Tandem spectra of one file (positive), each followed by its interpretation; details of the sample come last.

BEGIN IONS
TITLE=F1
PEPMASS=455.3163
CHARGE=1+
57.0704 15 C4H9+
59.0496 7 C3H7O+
69.0702 5 C5H9+
71.0859 13 C5H11+
81.0700 6 C6H9+
85.1013 12 C6H13+
89.0598 57
90.0631 3
93.0699 4 C7H9+
95.0856 6 C7H11+
97.1011 3 C7H13+
107.0855 5 C8H11+
109.1012 11 C8H13+
119.0853 3 C9H11+
121.1011 5
123.1168 5 C9H15+
133.0860 30
135.1169 4 C10H15+
145.1011 3 C11H13+
147.1169 3 C11H15+
149.0959 3 C10H13O+
177.1122 9
283.1749 12
401.3323 4
437.2953 3
437.3535 6
438.3567 3
455.3164 100 C27H44NaO4+ (precursor)
END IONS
Tentative composition C27H44NaO4+. Another ion of the same compound would help confirm this. Observed at 321 s.

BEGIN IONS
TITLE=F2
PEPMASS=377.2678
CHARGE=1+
81.0699 4 C6H9+
95.0857 5 C7H11+
109.1012 5 C8H13+
121.1015 3
123.1166 3
135.1167 3
149.0959 3
151.0755 100 C9H11O2+
152.0788 9
177.0910 5 C11H13O2+
191.1066 33 C12H15O2+
192.1096 4
205.1220 6 C13H17O2+
227.2008 19 C14H27O2+
228.2039 3
337.1802 5
359.2561 9 C23H35O3+
377.2662 61 C23H37O4+ (precursor)
END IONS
[M+H]+ of C23H36O4; best candidate, uncertain: 9'-Carboxy-gamma-chromanol, Cc1c(O)cc2c(c1C)OC(C)(CCCC(C)CCCC(C)C(=O)O)CC2. Likely class: Benzopyrans. Observed at 322 s.
Ranked candidates for C23H36O4 [M+H]+: 9'-Carboxy-gamma-chromanol, Cc1c(O)cc2c(c1C)OC(C)(CCCC(C)CCCC(C)C(=O)O)CC2 (0.67); other (0.33)

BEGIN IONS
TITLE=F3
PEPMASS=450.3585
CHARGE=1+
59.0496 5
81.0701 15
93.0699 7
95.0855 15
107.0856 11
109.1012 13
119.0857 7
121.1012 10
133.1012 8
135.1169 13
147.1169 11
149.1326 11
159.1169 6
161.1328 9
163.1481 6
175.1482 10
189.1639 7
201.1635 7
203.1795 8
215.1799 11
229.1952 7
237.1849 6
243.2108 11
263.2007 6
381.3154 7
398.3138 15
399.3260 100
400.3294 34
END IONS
Tentative composition C27H48NO4+. Observed at 323 s.

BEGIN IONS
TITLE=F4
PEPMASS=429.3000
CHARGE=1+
69.0702 5 C5H9+
81.0701 5 C6H9+
95.0856 5 C7H11+
107.0856 4 C8H11+
109.1013 6 C8H13+
115.0367 22 C3H8NaO3+
121.1013 3
149.0963 100 C10H13O+
150.0996 33
151.0755 5 C9H11O2+
177.0911 4
289.2160 4 C19H29O2+
307.2262 3
411.3257 7
END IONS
Tentative composition C25H42NaO4+. Observed at 323 s.

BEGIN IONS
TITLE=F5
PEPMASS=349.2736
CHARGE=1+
57.0704 2
67.0546 2
69.0702 4 C5H9+
71.0858 2 C5H11+
81.0701 4 C6H9+
83.0857 2 C6H11+
93.0699 3 C7H9+
95.0855 5 C7H11+
107.0856 3 C8H11+
109.0649 3 C7H9O+
109.1012 3 C8H13+
119.0855 2 C9H11+
121.1010 3
123.0804 22 C8H11O+
123.1170 2 C9H15+
124.0837 2
133.1013 2 C10H13+
135.1169 2
137.0962 2 C9H13O+
147.1169 2 C11H15+
149.0962 2
149.1329 2 C11H17+
179.1431 47 C12H19O+
180.1465 5
293.2106 16 C18H29O3+
294.2140 3
331.2632 5 C22H35O2+
349.2738 100 C22H37O3+ (precursor)
END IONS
Tentatively 12,15-Epoxy-13,14-dimethyleicosa-10,12,14-trienoic acid, CCCCCc1oc(C=CCCCCCCCCC(=O)O)c(C)c1C or a related isomer (C22H36O3, [M+H]+). Observed at 324 s.
Ranked candidates for C22H36O3 [M+H]+: 12,15-Epoxy-13,14-dimethyleicosa-10,12,14-trienoic acid, CCCCCc1oc(C=CCCCCCCCCC(=O)O)c(C)c1C (0.53); other (0.47)

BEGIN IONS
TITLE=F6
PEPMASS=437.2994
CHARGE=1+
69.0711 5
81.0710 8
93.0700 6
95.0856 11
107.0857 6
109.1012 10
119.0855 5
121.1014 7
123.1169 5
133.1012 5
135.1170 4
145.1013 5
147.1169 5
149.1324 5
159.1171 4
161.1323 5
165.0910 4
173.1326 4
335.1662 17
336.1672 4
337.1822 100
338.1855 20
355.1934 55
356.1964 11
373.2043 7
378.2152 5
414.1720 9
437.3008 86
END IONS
Fragments with one fitting formula: 147.1169 C11H15+, 133.1012 C10H13+, 109.1012 C8H13+, 107.0857 C8H11+, 95.0856 C7H11+, 93.0700 C7H9+. Observed at 324 s.

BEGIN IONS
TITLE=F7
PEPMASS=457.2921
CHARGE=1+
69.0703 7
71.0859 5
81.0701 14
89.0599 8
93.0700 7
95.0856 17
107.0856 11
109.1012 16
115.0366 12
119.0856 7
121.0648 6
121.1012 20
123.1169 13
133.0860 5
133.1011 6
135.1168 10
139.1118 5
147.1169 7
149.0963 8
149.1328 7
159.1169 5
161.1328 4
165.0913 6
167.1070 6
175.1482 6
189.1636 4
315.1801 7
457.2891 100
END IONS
Ranked ion formulas (unconfirmed): C23H41N2O7+ (score 0.12, explains 94%). Fragments with one fitting formula: 161.1328 C12H17+, 159.1169 C12H15+, 149.1328 C11H17+, 147.1169 C11H15+, 135.1168 C10H15+, 133.1011 C10H13+, 123.1169 C9H15+, 119.0856 C9H11+, 109.1012 C8H13+, 107.0856 C8H11+, 95.0856 C7H11+, 93.0700 C7H9+, 89.0599 C4H9O2+, 81.0701 C6H9+, 71.0859 C5H11+, 69.0703 C5H9+. Observed at 325 s.

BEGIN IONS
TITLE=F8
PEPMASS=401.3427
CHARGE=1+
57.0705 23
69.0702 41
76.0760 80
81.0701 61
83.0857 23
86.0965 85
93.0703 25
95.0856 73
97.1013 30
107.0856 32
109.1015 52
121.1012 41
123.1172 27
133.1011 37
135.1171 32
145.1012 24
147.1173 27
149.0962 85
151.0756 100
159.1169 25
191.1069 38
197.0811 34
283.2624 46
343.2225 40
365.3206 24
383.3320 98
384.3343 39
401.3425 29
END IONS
Losses from the precursor: H2O to 383.3320, 2 H2O to 365.3206. Fragments with one fitting formula: 159.1169 C12H15+, 147.1173 C11H15+, 145.1012 C11H13+, 135.1171 C10H15+, 133.1011 C10H13+, 123.1172 C9H15+, 109.1015 C8H13+, 107.0856 C8H11+, 97.1013 C7H13+, 95.0856 C7H11+, 93.0703 C7H9+, 86.0965 C5H12N+, 83.0857 C6H11+, 81.0701 C6H9+, 76.0760 C3H10NO+, 69.0702 C5H9+, 57.0705 C4H9+. Observed at 326 s.

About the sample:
Species: Rattus norvegicus
MS platform: Q Exactive
Preparation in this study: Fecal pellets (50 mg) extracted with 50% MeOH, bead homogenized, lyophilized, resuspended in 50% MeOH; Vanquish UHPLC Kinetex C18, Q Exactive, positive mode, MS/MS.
This injection: material: feces
Project: ONR RatStudy
Tags: Sleep Deprivation
Accession: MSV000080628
